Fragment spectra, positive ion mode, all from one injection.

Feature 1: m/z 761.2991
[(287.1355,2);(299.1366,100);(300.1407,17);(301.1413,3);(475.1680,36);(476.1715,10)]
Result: [M+H]+ of C39H44N4O12; a weak lead is Bilirubin glucuronide, C=CC1=C(C)C(=Cc2[nH]c(Cc3[nH]c(C=C4NC(=O)C(C)=C4C=C)c(C)c3CCC(=O)O)c(CCC(=O)OC3OC(C(=O)O)C(O)C(O)C3O)c2C)NC1=O or something close to it. Confidence 0.53. tR 5.7 min.
Ranked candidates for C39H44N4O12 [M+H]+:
- Bilirubin glucuronide, C=CC1=C(C)C(=Cc2[nH]c(Cc3[nH]c(C=C4NC(=O)C(C)=C4C=C)c(C)c3CCC(=O)O)c(CCC(=O)OC3OC(C(=O)O)C(O)C(O)C3O)c2C)NC1=O 0.23
- mono(glucosyluronic acid)bilirubin, C=CC1=C(C)C(=Cc2[nH]c(Cc3[nH]c(C=C4NC(=O)C(C)=C4C=C)c(C)c3CCC(=O)OC3OC(C(=O)O)C(O)C(O)C3O)c(CCC(=O)O)c2C)NC1=O 0.21
- C=CC1=C(C)C(=Cc2[nH]c(Cc3[nH]c(C=C4NC(=O)C(C)=C4C=C)c(C)c3CCC(=O)O)c(CCC(=O)OC3C(O)C(O)OC(C(=O)O)C3O)c2C)NC1=O 0.03
- C=CC1=C(C)C(=Cc2[nH]c(Cc3[nH]c(C=C4NC(=O)C(C)=C4C=C)c(C)c3CCC(=O)O)c(CCC(=O)OC3C(O)OC(C(=O)O)C(O)C3O)c2C)NC1=O 0.03
- none of these 0.50

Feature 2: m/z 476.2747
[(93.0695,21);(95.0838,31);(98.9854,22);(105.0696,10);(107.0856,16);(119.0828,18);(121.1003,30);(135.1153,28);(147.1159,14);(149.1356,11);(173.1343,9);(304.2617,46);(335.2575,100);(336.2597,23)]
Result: C23H43NO7P+; most likely C23H42NO7P as [M+H]+. No structure assigned. Confidence 0.76. tR 6.1 min.
Peaks:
- 93.0695 = C7H9+
- 95.0838 = C7H11+
- 98.9854 = H4O4P+
- 105.0696 = C8H9+
- 107.0856 = C8H11+
- 121.1003 = C9H13+
- 135.1153 = C10H15+
- 147.1159 = C11H15+
- 173.1343 = C13H17+
- 304.2617 = C20H34NO+
- 335.2575 = C21H35O3+

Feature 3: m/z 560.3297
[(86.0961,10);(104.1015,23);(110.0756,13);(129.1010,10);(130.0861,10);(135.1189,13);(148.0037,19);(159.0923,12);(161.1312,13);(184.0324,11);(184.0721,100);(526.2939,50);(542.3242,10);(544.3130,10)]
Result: Best ion formula, uncertain: C28H51NO8P+. A better scan would help confirm this. Confidence 0.71. tR 5.6 min.
Peaks:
- 86.0961 = C5H12N+
- 130.0861 = C6H12NO2+
- 161.1312 = C12H17+
- 184.0721 = C5H15NO4P+
- 526.2939 = C27H45NO7P+ (CH6O lost)
- 542.3242 = C28H49NO7P+ (H2O lost)

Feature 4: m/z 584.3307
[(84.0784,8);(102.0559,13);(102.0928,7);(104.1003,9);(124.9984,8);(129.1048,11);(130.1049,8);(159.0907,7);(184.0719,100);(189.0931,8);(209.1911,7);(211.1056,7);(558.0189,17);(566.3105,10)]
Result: Best ion formula, uncertain: C30H51NO8P+. A better scan would help confirm this. Confidence 0.67. tR 5.6 min.
Peaks:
- 102.0559 = C4H8NO2+
- 102.0928 = C5H12NO+
- 124.9984 = C2H6O4P+
- 184.0719 = C5H15NO4P+
- 189.0931 = C12H13O2+
- 209.1911 = C14H25O+

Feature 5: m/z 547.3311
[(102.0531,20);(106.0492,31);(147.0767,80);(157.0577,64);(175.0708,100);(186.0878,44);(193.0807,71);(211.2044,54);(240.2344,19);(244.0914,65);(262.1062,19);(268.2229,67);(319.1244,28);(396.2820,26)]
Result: C25H47N4O9+; most likely C25H46N4O9 as [M+H]+. No structure assigned. A better scan would help confirm this. Confidence 0.84. tR 5.9 min.
Ranked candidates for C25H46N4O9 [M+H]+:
- CCCCCCCCCCCCCC(=O)NCC(=O)NC(CO)C(=O)NC(CO)C(=O)NC(CO)C(=O)O (in silico) 0.13
- none of these 0.87
Peaks:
- 106.0492 = C3H8NO3+
- 147.0767 = C5H11N2O3+
- 175.0708 = C6H11N2O4+
- 186.0878 = C7H12N3O3+
- 193.0807 = C6H13N2O5+
- 211.2044 = C14H27O+
- 240.2344 = C15H30NO+
- 244.0914 = C9H14N3O5+
- 319.1244 = C11H19N4O7+

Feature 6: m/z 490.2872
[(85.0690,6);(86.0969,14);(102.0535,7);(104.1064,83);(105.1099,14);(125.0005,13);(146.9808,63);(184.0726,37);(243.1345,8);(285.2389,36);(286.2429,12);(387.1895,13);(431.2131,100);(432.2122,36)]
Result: Tentatively the lipid LPC 14:0 (C22H46NO7P, [M+Na]+). Confidence 0.67. tR 6.1 min.
Peaks:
- 86.0969 = C5H12N+
- 102.0535 = C4H8NO2+
- 104.1064 = C5H14NO+
- 146.9808 = C2H5NaO4P+
- 387.1895 = C17H33NaO6P+
- 431.2131 = C19H37NaO7P+ (C3H9N lost)
- 432.2122 = C18H36NNaO7P+ (C4H10 lost)

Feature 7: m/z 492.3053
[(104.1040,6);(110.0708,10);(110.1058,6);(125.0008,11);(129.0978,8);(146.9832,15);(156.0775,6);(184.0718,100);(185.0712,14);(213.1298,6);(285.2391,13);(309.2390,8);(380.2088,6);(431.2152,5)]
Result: Probably LPC 16:2, C24H46NO7P, as [M+H]+. Confidence 0.83. tR 6.0 min.
Peaks:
- 125.0008 = C2H6O4P+
- 146.9832 = C4H4O4P+
- 156.0775 = C4H15NO3P+
- 184.0718 = C5H15NO4P+
- 213.1298 = C15H17O+
- 285.2391 = C17H33O3+
- 309.2390 = C19H33O3+

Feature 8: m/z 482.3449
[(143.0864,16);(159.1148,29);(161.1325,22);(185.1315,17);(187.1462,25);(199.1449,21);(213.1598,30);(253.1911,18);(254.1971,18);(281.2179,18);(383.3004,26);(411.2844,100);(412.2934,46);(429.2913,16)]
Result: Best ion formula, uncertain: C27H48NO6+. A better scan would help confirm this. Confidence 0.77. tR 5.7 min.
Peaks:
- 143.0864 = C11H11+
- 161.1325 = C12H17+
- 185.1315 = C14H17+
- 187.1462 = C14H19+
- 411.2844 = C27H39O3+ (H9NO3 lost)

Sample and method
Source: Mus musculus
Mass spectrometer: maXis
Preparation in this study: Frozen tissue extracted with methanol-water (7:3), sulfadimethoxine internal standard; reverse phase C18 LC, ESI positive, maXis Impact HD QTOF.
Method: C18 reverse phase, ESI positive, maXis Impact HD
Extract: methanol-water (7:3)
Treatment: gavage of Taurocholic acid
Background: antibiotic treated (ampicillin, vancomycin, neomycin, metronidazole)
Health: healthy
Material: duodenum
Project: Antibiotic Mice All Tissue
